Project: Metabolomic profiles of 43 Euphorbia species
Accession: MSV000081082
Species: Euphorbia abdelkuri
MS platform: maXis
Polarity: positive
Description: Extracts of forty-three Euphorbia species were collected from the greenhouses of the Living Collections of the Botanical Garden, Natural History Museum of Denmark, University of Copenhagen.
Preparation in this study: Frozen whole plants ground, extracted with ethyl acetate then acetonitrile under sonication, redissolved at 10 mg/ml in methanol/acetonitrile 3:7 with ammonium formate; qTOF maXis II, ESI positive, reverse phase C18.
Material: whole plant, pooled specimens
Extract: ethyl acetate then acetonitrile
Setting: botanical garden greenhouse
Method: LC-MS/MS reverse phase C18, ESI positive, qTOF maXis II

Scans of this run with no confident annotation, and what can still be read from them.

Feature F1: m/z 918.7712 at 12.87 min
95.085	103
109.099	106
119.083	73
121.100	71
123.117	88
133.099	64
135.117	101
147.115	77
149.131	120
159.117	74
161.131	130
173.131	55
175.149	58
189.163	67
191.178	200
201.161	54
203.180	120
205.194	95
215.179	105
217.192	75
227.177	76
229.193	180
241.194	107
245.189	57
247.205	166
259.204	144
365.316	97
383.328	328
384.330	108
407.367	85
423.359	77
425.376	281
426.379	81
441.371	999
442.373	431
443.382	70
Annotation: Low-mass fragments fit 173.131 C13H17+, 161.131 C12H17+, 147.115 C11H15+, 135.117 C10H15+, 95.085 C7H11+. No formula scored well. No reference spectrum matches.

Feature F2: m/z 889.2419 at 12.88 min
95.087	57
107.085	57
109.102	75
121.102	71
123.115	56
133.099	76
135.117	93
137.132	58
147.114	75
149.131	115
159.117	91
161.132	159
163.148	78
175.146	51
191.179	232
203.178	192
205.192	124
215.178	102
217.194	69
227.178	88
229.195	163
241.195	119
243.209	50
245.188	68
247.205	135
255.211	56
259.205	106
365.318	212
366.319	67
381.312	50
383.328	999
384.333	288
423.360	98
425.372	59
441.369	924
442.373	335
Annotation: Low-mass fragments fit 161.132 C12H17+, 137.132 C10H17+, 135.117 C10H15+, 107.085 C8H11+. No formula scored well. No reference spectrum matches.

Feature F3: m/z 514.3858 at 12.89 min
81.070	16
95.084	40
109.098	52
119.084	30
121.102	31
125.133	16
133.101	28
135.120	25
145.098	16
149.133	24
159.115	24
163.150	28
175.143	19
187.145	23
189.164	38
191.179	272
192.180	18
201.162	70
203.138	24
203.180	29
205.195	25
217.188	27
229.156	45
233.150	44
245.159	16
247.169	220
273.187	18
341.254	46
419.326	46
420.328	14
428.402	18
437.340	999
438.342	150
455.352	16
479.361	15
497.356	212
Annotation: Tentative composition C32H52NO4+. A better scan would help confirm this.
Peak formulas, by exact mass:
- 201.162 C15H21+
- 437.340 C30H45O2+

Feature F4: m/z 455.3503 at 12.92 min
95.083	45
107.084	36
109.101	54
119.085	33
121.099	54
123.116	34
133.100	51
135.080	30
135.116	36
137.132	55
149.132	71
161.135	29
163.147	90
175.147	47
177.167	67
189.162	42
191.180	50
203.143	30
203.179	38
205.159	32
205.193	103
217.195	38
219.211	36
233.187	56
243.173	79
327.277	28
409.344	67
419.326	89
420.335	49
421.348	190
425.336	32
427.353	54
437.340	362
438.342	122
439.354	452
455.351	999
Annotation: The ion is C30H47O3+.

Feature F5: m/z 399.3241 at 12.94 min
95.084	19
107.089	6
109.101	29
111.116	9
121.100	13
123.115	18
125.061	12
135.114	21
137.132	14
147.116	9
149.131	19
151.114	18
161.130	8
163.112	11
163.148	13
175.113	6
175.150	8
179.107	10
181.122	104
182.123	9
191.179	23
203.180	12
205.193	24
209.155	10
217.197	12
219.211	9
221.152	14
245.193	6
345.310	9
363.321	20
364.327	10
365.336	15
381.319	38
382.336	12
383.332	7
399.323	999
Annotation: Neutral losses: H2S to 365.336. Low-mass fragments fit 163.148 C12H19+, 147.116 C11H15+, 137.132 C10H17+, 123.115 C9H15+, 111.116 C8H15+. No formula scored well. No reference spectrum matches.

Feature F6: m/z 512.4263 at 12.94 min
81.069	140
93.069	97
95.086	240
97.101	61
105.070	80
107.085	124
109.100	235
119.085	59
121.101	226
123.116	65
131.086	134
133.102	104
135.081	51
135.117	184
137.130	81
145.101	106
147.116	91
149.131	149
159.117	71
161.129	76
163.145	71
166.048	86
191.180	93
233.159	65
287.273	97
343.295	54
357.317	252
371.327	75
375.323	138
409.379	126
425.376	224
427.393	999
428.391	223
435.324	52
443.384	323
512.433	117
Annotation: Low-mass fragments fit 147.116 C11H15+, 135.117 C10H15+, 123.116 C9H15+, 119.085 C9H11+, 109.100 C8H13+, 107.085 C8H11+, 97.101 C7H13+, 93.069 C7H9+. No formula scored well. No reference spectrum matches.

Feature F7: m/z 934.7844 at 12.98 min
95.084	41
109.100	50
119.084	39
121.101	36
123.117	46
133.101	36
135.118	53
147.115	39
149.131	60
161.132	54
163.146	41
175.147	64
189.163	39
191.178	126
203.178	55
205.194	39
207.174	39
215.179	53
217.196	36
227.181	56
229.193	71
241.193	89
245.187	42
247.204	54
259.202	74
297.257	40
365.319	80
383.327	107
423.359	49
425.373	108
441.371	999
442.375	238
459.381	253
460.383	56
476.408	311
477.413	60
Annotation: Low-mass fragments fit 161.132 C12H17+. No formula scored well. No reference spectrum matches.

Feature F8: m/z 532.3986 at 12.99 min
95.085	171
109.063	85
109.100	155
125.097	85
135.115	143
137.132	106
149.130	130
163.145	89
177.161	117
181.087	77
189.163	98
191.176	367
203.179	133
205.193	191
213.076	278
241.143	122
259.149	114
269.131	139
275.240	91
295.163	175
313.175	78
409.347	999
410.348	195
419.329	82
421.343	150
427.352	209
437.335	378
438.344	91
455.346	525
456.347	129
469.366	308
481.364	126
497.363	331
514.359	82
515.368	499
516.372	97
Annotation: Low-mass fragments fit 137.132 C10H17+, 135.115 C10H15+, 95.085 C7H11+. No formula scored well. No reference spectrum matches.

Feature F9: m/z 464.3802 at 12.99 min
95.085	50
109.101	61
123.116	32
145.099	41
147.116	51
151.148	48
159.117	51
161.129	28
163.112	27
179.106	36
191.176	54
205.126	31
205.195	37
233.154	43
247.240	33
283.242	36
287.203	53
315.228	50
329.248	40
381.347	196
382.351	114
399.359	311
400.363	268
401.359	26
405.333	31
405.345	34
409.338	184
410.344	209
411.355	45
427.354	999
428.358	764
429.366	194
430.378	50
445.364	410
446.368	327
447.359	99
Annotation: Neutral losses: H2O to 446.368, 2 H2O to 428.358, CH2O2 + H2O to 400.363. Low-mass fragments fit 147.116 C11H15+, 109.101 C8H13+, 95.085 C7H11+. No formula scored well. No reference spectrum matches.

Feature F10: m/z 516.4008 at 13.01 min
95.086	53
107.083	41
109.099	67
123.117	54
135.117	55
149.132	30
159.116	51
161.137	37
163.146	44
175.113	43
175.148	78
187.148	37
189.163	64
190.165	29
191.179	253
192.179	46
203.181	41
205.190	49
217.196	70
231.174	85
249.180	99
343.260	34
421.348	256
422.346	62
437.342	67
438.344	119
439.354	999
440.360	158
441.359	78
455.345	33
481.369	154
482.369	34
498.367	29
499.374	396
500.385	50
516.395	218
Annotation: Neutral losses: NH3 to 499.374. Low-mass fragments fit 159.116 C12H15+. No formula scored well. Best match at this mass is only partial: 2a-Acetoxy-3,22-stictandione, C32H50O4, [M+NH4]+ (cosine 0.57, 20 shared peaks).

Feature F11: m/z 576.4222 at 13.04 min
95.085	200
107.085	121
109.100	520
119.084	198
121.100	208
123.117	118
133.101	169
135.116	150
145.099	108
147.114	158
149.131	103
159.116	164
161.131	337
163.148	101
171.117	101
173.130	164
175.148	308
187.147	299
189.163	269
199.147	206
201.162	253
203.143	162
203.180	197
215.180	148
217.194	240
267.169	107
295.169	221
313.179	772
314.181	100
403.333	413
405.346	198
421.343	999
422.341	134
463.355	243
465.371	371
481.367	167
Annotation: C34H58NO6+; most likely C34H54O6 as [M+NH4]+. No structure assigned.
Peak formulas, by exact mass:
- 95.085 C7H11+
- 107.085 C8H11+
- 109.100 C8H13+
- 119.084 C9H11+
- 123.117 C9H15+
- 133.101 C10H13+
- 135.116 C10H15+
- 145.099 C11H13+
- 159.116 C12H15+
- 161.131 C12H17+
- 173.130 C13H17+
- 187.147 C14H19+
- 189.163 C14H21+
- 199.147 C15H19+
- 201.162 C15H21+
- 203.143 C14H19O+
- 217.194 C16H25+
- 295.169 C20H23O2+
- 313.179 C20H25O3+
- 463.355 C32H47O2+
- 465.371 C32H49O2+

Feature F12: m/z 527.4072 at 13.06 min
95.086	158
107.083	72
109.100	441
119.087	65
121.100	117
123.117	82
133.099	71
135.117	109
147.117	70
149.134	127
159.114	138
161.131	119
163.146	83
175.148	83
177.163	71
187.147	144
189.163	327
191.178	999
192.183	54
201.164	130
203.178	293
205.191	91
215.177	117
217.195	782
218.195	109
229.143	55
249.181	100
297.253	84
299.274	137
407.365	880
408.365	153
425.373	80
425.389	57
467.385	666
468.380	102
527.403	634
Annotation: Neutral losses: C2H4O2 to 467.385. Low-mass fragments fit 161.131 C12H17+, 135.117 C10H15+, 109.100 C8H13+. No formula scored well. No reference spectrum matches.

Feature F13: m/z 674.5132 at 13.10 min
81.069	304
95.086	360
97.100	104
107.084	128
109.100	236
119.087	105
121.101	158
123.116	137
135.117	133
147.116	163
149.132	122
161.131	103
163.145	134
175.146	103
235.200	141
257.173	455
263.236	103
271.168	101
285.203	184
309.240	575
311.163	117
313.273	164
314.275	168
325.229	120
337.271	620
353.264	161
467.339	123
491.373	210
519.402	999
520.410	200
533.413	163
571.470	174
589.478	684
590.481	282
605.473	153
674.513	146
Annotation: Low-mass fragments fit 161.131 C12H17+, 147.116 C11H15+, 123.116 C9H15+, 107.084 C8H11+, 97.100 C7H13+, 81.069 C6H9+. No formula scored well. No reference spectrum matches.

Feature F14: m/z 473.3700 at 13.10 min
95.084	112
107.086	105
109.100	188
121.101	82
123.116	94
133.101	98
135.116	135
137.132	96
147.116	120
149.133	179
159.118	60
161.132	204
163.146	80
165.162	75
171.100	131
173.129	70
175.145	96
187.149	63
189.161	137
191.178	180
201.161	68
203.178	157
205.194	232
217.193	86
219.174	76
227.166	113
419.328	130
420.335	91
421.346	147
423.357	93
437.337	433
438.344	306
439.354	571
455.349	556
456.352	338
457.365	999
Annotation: Low-mass fragments fit 161.132 C12H17+, 147.116 C11H15+, 135.116 C10H15+, 123.116 C9H15+, 95.084 C7H11+. No formula scored well. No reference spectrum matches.

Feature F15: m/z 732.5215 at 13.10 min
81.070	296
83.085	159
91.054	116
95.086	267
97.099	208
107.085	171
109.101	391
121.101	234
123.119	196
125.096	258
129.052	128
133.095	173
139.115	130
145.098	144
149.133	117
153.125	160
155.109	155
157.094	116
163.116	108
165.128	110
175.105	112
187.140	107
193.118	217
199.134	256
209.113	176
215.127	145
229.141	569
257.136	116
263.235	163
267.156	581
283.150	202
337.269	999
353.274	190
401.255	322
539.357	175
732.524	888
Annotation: Low-mass fragments fit 125.096 C8H13O+, 109.101 C8H13+, 107.085 C8H11+, 91.054 C7H7+, 83.085 C6H11+. No formula scored well. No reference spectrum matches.

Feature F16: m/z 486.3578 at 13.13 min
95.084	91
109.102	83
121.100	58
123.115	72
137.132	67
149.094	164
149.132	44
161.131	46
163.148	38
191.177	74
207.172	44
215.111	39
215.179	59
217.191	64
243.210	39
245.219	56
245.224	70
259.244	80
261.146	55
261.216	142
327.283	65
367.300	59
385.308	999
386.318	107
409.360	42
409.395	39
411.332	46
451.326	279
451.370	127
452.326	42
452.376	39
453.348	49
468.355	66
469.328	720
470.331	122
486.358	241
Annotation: C30H48NO4+; most likely C30H44O4 as [M+NH4]+. No structure assigned.
Peak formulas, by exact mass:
- 95.084 C7H11+
- 137.132 C10H17+
- 149.094 C10H13O+
- 161.131 C12H17+
- 207.172 C14H23O+
- 215.179 C16H23+
- 245.224 C18H29+
- 261.146 C16H21O3+
- 385.308 C26H41O2+
- 469.328 C30H45O4+
- 486.358 C30H48NO4+ (precursor)
